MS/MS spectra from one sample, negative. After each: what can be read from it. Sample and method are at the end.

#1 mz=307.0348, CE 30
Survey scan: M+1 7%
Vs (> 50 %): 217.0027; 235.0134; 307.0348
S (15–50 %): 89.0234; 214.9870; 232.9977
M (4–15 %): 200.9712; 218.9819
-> Ranked ion formulas (unconfirmed): C7H17O9P2- 0.84. Top candidate: [M-H]- of C7H18O9P2. Assuming C7H17O9P2-: assigned ions: 235.0134 C4H13O7P2-, 232.9977 C4H11O7P2-, 218.9819 C3H9O7P2-, 217.0027 C4H11O6P2-, 214.9870 C4H9O6P2-, 200.9712 C3H7O6P2-, 89.0234 C3H5O3-. Retention 7.8 min.

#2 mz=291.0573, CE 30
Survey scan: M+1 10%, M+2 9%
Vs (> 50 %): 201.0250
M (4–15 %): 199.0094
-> Ranked ion formulas (unconfirmed): C8H11N4O8- 0.41; C8H19O7S2- 0.23. Retention 7.8 min.

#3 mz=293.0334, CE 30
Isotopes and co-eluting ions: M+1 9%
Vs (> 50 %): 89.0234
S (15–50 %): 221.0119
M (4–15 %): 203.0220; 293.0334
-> Ranked ion formulas (unconfirmed): C10H13O8S- 0.76. Top candidate: [M-H]- of C10H14O8S. Assuming C10H13O8S-: fragments: 221.0119 C7H9O6S-, 89.0234 C3H5O3-. Retention 7.8 min.

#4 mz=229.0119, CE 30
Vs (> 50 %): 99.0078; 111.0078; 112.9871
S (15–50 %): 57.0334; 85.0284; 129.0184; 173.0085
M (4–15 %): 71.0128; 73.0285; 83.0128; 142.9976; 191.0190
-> Best ion formula, uncertain: C6H10ClO7-. Confidence 0.66. The spectrum may be mixed. Retention 7.9 min.
Assigned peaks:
- m/z 57.0334 C3H5O-
- m/z 71.0128 C3H3O2-
- m/z 73.0285 C3H5O2-
- m/z 83.0128 C4H3O2-
- m/z 85.0284 C4H5O2-
- m/z 99.0078 C4H3O3-
- m/z 111.0078 C5H3O3-
- m/z 112.9871 C4HO4-
- m/z 129.0184 C5H5O4-
- m/z 142.9976 C5H3O5-

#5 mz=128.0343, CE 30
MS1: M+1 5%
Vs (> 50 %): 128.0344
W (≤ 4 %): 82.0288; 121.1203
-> Ion formula C5H6NO3-; adduct and structure open. A better scan would help confirm this. Confidence 0.96. Retention 8.0 min.
Assigned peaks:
- m/z 82.0288 C4H4NO-
- m/z 128.0344 C5H6NO3- precursor

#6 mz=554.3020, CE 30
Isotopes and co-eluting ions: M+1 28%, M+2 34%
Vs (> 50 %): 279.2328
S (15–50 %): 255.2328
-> Tentatively the lipid LPC 18:2 (C26H50NO7P, [M+Cl]-). Confidence 0.67. Retention 8.0 min.

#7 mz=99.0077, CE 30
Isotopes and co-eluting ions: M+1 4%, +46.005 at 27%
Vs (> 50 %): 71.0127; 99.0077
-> Likely formula C4H4O3 ([M-H]-, ion C4H3O3-). Confidence 0.84. Retention 8.1 min.
Structure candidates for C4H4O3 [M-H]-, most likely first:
- 2-(hydroxymethylidene)propanedial, O=CC(C=O)=CO: 0.17
- none of these: 0.83
Assigned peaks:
- m/z 71.0127 C3H3O2-
- m/z 99.0077 C4H3O3- precursor

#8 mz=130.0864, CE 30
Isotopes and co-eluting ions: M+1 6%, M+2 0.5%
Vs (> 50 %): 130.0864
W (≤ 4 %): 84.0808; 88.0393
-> Ion formula C6H12NO2-; adduct and structure open. A better scan would help confirm this. Confidence 0.98. Retention 8.2 min.
Assigned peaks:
- m/z 84.0808 C5H10N-
- m/z 88.0393 C3H6NO2-
- m/z 130.0864 C6H12NO2- precursor

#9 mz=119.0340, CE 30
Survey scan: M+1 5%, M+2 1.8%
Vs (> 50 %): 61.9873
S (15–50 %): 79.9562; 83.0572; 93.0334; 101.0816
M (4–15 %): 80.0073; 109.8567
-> Neutral losses: HCl to 83.0572. Retention 8.4 min.

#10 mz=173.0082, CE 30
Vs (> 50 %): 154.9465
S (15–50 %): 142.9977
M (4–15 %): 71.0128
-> Best ion formula, uncertain: C6H5O6-. This ion alone may not settle the call. Some main peaks are unassigned, so the spectrum may be mixed. The spectrum may be mixed. Retention 9.0 min.

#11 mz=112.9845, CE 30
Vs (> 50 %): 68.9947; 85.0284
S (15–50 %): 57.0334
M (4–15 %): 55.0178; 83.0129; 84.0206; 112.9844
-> Ion formula C2F3O2-; adduct and structure open. Some main peaks are unassigned, so the spectrum may be mixed. The spectrum may be mixed. Retention 9.1 min.

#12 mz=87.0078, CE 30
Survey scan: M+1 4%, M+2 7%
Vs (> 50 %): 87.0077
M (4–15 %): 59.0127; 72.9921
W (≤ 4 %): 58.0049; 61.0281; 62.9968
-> Neutral losses: CO to 59.0127. Retention 9.3 min.

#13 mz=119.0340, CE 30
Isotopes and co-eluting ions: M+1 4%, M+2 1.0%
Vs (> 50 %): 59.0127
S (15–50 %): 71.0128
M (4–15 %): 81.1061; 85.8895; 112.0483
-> Ion formula C4H7O4-; adduct and structure open. A better scan would help confirm this. Confidence 0.98. Retention 9.3 min.
Assigned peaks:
- m/z 59.0127 C2H3O2-
- m/z 71.0128 C3H3O2-

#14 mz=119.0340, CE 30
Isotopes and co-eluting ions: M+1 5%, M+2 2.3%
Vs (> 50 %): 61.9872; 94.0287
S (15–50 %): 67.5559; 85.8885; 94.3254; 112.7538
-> Best ion formula, uncertain: C4H7O4-. This ion alone may not settle the call. Some main peaks are unassigned, so the spectrum may be mixed. Retention 9.6 min.

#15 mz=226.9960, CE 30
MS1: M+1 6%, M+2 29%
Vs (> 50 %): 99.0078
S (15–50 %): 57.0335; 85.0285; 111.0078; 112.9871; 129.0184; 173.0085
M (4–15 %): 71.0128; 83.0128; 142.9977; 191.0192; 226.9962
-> Likely formula C6H9ClO7 ([M-H]-, ion C6H8ClO7-). Confidence 0.81. Retention 9.7 min.
Structure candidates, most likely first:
- O=C1OC(C(O)CO)C2(O)OC12O as [M+Cl]-: 0.08
- 5-[(1S)-1,2-dihydroxyethyl]-4-hydroperoxyoxolane-2,3-dione, O=C1OC(C(O)CO)C(OO)C1=O as [M+Cl]-: 0.07
- 5-[(1S)-1,2-dihydroxyethyl]-3,3-dihydroxyoxolane-2,4-dione, O=C1OC(C(O)CO)C(=O)C1(O)O as [M+Cl]-: 0.06
- O=C(O)C(O)C(O)C(Cl)C(O)C(=O)O as [M-H]- (in silico): 0.04
- none of these: 0.75
Assigned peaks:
- m/z 57.0335 C3H5O-
- m/z 71.0128 C3H3O2-
- m/z 83.0128 C4H3O2-
- m/z 85.0285 C4H5O2-
- m/z 99.0078 C4H3O3-
- m/z 111.0078 C5H3O3-
- m/z 112.9871 C4HO4-
- m/z 129.0184 C5H5O4-
- m/z 142.9977 C5H3O5-
- m/z 173.0085 C6H5O6-
- m/z 191.0192 C6H7O7-
- m/z 226.9962 C6H8ClO7- precursor

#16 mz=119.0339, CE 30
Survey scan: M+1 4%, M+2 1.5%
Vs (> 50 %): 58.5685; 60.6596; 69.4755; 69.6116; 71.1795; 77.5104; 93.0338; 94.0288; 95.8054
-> Best ion formula, uncertain: C4H7O4-. This ion alone may not settle the call. Some main peaks are unassigned, so the spectrum may be mixed. Retention 9.8 min.

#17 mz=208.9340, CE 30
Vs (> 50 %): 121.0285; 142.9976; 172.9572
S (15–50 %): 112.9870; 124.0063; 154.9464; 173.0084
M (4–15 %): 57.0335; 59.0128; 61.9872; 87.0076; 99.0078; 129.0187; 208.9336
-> Neutral losses: HCl to 172.9572. Retention 10.0 min.

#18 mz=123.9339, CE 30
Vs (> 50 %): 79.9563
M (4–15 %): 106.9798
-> Likely inorganic or metal-containing ion. Confidence 0.80. The spectrum may be mixed. Retention 10.1 min.

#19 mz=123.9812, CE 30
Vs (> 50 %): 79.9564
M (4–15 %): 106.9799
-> Likely inorganic or metal-containing ion. Confidence 0.80. The spectrum may be mixed. Retention 10.1 min.

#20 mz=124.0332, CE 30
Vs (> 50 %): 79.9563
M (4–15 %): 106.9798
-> Likely inorganic or metal-containing ion. Confidence 0.80. The spectrum may be mixed. Retention 10.1 min.

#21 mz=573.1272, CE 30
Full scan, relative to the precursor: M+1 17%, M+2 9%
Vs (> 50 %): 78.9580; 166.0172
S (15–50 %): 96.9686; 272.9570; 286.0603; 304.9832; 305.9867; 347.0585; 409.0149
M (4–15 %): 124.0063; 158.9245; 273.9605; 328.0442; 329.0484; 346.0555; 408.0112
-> Best ion formula, uncertain: C16H33N2O16S2-. This ion alone may not settle the call. Confidence 0.73. Retention 10.2 min.
Assigned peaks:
- m/z 124.0063 C2H6NO3S-
- m/z 166.0172 C4H8NO4S-
- m/z 272.9570 CH5O16-
- m/z 286.0603 C11H14N2O5S-•
- m/z 346.0555 C13H16NO8S-

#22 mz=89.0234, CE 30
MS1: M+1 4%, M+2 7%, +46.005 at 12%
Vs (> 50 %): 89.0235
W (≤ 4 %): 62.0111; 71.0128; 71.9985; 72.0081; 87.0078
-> Neutral losses: H2O to 71.0128, HCN to 62.0111. Retention 10.4 min.

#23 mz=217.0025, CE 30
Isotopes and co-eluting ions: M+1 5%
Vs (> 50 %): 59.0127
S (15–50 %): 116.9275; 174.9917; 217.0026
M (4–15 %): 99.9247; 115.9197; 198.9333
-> Neutral losses: C2H2O to 174.9917. Retention 10.5 min.

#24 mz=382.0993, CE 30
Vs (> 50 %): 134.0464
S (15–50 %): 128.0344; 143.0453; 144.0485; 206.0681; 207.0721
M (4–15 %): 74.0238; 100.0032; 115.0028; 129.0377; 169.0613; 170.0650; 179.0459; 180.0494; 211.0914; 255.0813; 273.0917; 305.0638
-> Ion formula C14H16N5O8-; adduct and structure open. A better scan would help confirm this. Confidence 0.94. The spectrum may be mixed. Retention 10.5 min.
Assigned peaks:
- m/z 74.0238 C2H4NO2-
- m/z 100.0032 C3H2NO3-
- m/z 115.0028 C4H3O4-
- m/z 128.0344 C5H6NO3-
- m/z 134.0464 C5H4N5-
- m/z 143.0453 C5H7N2O3-
- m/z 169.0613 C7H9N2O3-
- m/z 179.0459 C8H7N2O3-
- m/z 180.0494 C5H10NO6-
- m/z 207.0721 C5H11N4O5-
- m/z 305.0638 C13H11N3O6-•

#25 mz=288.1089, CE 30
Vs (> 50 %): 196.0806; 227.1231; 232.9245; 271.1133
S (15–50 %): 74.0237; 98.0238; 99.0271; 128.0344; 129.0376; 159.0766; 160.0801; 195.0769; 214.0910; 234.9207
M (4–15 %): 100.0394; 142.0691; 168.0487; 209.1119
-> Unassigned. The spectrum may be mixed. Retention 10.6 min.

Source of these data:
Organism or sample type: Mus musculus
Mass spectrometer: Thermo Q Exactive HF-X Orbitrap
Treatment: fed (control)
Method: HILIC negative mode
Genotype: wild type
Extract: acetonitrile/methanol/water 4/4/2
Material: Liver
Run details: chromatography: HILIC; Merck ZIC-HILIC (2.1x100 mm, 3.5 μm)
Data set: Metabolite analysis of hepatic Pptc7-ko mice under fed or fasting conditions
